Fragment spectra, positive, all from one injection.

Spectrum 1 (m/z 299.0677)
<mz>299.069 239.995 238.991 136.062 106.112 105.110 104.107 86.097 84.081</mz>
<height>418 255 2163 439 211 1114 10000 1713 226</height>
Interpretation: Low-mass fragments fit 86.097 C5H12N+. Retention 0.2 min.

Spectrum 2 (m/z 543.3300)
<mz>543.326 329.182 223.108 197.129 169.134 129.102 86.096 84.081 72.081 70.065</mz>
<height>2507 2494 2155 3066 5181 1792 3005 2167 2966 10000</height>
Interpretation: Low-mass fragments fit 169.134 C9H17N2O+, 86.096 C5H12N+, 84.081 C5H10N+, 72.081 C4H10N+, 70.065 C4H8N+. Retention 0.7 min.

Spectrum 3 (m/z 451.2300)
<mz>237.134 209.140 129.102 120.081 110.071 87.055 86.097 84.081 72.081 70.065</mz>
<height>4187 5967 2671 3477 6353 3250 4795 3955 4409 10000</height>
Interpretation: Best ion formula, uncertain: C20H31N6O6+. This ion alone may not settle the call. Retention 0.7 min.
Annotated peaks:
- m/z 209.140 C10H17N4O+
- m/z 120.081 C8H10N+
- m/z 110.071 C5H8N3+
- m/z 87.055 C3H7N2O+
- m/z 86.097 C5H12N+
- m/z 84.081 C5H10N+
- m/z 72.081 C4H10N+
- m/z 70.065 C4H8N+

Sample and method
Organism or sample type: Mus musculus
Mass spectrometer: Q Exactive
Study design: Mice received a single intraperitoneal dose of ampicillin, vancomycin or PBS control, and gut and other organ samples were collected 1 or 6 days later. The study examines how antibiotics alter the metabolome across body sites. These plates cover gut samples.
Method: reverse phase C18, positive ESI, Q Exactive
Extract: methanol-water (1:1)
Dataset: ABX 3D Mouse Plates 1-16
